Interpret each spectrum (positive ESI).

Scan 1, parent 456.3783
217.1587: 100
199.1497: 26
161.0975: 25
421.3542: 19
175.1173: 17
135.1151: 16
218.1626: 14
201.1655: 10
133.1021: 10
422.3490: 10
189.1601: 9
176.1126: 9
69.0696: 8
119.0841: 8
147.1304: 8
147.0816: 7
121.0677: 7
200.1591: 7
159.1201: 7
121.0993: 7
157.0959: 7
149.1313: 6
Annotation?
Best ion formula, uncertain: C30H50NO2+. The call may need more than this one scan. (p = 0.69). It comes off at 24.3 min.
Peaks: 217.1587 C15H21O+; 201.1655 C15H21+; 199.1497 C15H19+; 161.0975 C11H13O+; 149.1313 C11H17+; 147.0816 C10H11O+; 135.1151 C10H15+; 133.1021 C10H13+; 121.0993 C9H13+; 119.0841 C9H11+; 69.0696 C5H9+

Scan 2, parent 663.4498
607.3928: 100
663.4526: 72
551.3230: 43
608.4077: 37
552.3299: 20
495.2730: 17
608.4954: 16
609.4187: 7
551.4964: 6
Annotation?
C42H64O4P+; most likely C42H63O4P as [M+H]+. No structure assigned. (p = 0.81). It comes off at 26.1 min.
Peaks: 663.4526 C42H64O4P+ precursor; 607.3928 C38H56O4P+ (C4H8 lost); 551.3230 C34H48O4P+
Ranked candidates for C42H63O4P [M+H]+: Tris(2,4-di-tert-butylphenyl)phosphate, CC(C)(C)c1ccc(OP(=O)(Oc2ccc(C(C)(C)C)cc2C(C)(C)C)Oc2ccc(C(C)(C)C)cc2C(C)(C)C)c(C(C)(C)C)c1, p=23%; tris(2,5-ditert-butylphenyl) phosphate, CC(C)(C)c1ccc(C(C)(C)C)c(OP(=O)(Oc2cc(C(C)(C)C)ccc2C(C)(C)C)Oc2cc(C(C)(C)C)ccc2C(C)(C)C)c1, p=4%; none of these, p=73%

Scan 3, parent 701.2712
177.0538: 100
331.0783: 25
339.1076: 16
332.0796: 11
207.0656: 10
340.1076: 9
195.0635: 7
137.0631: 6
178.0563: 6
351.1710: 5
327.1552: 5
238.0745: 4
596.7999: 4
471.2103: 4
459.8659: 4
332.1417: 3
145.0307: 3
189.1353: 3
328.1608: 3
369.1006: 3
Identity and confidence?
Best ion formula, uncertain: C32H45O17+. (p = 0.60). It comes off at 8.1 min.
Peaks: 351.1710 C26H23O+; 339.1076 C16H19O8+; 327.1552 C20H23O4+; 207.0656 C11H11O4+; 195.0635 C10H11O4+; 177.0538 C10H9O3+

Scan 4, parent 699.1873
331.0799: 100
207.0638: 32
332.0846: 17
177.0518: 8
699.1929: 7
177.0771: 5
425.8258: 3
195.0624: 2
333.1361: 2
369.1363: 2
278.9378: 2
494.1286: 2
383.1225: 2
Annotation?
[M+H]+ of C34H34O16; a weak lead is tricin 7-O-[sinapoyl]-glucoside, COc1cc(C=CC(=O)OCC2OC(Oc3cc(O)c4c(=O)cc(-c5cc(OC)c(O)c(OC)c5)oc4c3)C(O)C(O)C2O)cc(OC)c1O or something close to it. Class: Flavonoids. This scan alone may not settle the call. (p = 0.56). It comes off at 8.1 min.
Peaks: 699.1929 C34H35O16+ precursor; 331.0799 C17H15O7+; 207.0638 C11H11O4+; 177.0771 C7H13O5+
Ranked candidates for C34H34O16 [M+H]+: tricin 7-O-[sinapoyl]-glucoside, COc1cc(C=CC(=O)OCC2OC(Oc3cc(O)c4c(=O)cc(-c5cc(OC)c(O)c(OC)c5)oc4c3)C(O)C(O)C2O)cc(OC)c1O, p=56%; none of these, p=44%

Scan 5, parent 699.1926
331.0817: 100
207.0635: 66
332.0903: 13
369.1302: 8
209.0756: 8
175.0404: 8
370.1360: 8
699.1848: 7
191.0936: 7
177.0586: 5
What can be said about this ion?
[M+H]+ of C34H34O16; a weak lead is tricin 7-O-[sinapoyl]-glucoside, COc1cc(C=CC(=O)OCC2OC(Oc3cc(O)c4c(=O)cc(-c5cc(OC)c(O)c(OC)c5)oc4c3)C(O)C(O)C2O)cc(OC)c1O or something close to it. Class: Flavonoids. (p = 0.52). It comes off at 8.5 min.
Peaks: 699.1848 C34H35O16+ precursor; 331.0817 C17H15O7+; 207.0635 C11H11O4+; 175.0404 C10H7O3+
Ranked candidates for C34H34O16 [M+H]+: tricin 7-O-[sinapoyl]-glucoside, COc1cc(C=CC(=O)OCC2OC(Oc3cc(O)c4c(=O)cc(-c5cc(OC)c(O)c(OC)c5)oc4c3)C(O)C(O)C2O)cc(OC)c1O, p=36%; none of these, p=64%

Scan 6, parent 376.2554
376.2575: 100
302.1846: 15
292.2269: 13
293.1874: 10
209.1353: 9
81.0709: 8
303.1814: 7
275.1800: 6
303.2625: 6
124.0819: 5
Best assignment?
C21H34N3O3+; most likely C21H33N3O3 as [M+H]+. No structure assigned. This scan alone may not settle the call. (p = 0.77). It comes off at 26.5 min.
Peaks: 376.2575 C21H34N3O3+ precursor; 302.1846 C17H24N3O2+ (C4H10O lost); 292.2269 C18H30NO2+ (C3H4N2O lost); 81.0709 C6H9+
Ranked candidates for C21H33N3O3 [M+H]+: CC(C)(C)C(=O)Nc1cc(NC(=O)C(C)(C)C)cc(NC(=O)C(C)(C)C)c1, p=33%; N-[3,5-bis(2-methylbutanoylamino)phenyl]-2-methylbutanamide, CCC(C)C(=O)Nc1cc(NC(=O)C(C)CC)cc(NC(=O)C(C)CC)c1, p=5%; CC(C)(C)C(=O)Nc1ccc(NC(=O)C(C)(C)C)c(NC(=O)C(C)(C)C)c1, p=3%; N-[3,5-bis(3-methylbutanoylamino)phenyl]-3-methylbutanamide, CC(C)CC(=O)Nc1cc(NC(=O)CC(C)C)cc(NC(=O)CC(C)C)c1, p=3%; none of these, p=56%

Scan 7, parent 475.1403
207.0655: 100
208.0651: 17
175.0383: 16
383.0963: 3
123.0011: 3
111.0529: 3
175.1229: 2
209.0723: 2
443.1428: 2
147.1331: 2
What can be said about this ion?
C20H27O13+; most likely C20H26O13 as [M+H]+. No structure assigned. This scan alone may not settle the call. (p = 0.77). It comes off at 5.1 min.
Peaks: 207.0655 C11H11O4+; 175.0383 C10H7O3+
Ranked candidates for C20H26O13 [M+H]+: COc1cc(C=CC(=O)OCC(O)COC2OC(C(=O)O)C(O)C(O)C2O)cc(OC)c1O (in silico), p=13%; none of these, p=87%

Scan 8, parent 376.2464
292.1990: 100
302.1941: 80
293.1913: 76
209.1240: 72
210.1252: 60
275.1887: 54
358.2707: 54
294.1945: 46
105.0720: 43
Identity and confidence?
Best ion formula, uncertain: C22H34NO4+. This scan alone may not settle the call. It comes off at 24.2 min.

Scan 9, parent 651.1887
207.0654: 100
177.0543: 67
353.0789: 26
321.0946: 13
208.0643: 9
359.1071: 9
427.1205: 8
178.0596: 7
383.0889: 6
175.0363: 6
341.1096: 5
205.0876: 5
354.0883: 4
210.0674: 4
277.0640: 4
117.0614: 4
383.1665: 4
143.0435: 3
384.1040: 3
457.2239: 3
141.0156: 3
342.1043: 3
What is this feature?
C30H35O16+; most likely C30H34O16 as [M+H]+. No structure assigned. (p = 0.83). It comes off at 8.3 min.
Peaks: 427.1205 C19H23O11+; 353.0789 C23H13O4+; 341.1096 C12H21O11+; 321.0946 C16H17O7+; 207.0654 C11H11O4+; 205.0876 C12H13O3+; 177.0543 C10H9O3+

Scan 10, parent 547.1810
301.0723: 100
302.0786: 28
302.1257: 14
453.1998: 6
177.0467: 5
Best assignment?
Best ion formula, uncertain: C27H31O12+. (p = 0.50). It comes off at 10.1 min.
Peaks: 301.0723 C16H13O6+

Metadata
Organism or sample type: Eremophila rhegos
MS platform: micrOTOF-Q II
Sample metadata: setting: eremean; phylogenetic clade: h10; material: leaf extract
Project: Plant tribe Myoporeae: 291 species and subspecies
Tags: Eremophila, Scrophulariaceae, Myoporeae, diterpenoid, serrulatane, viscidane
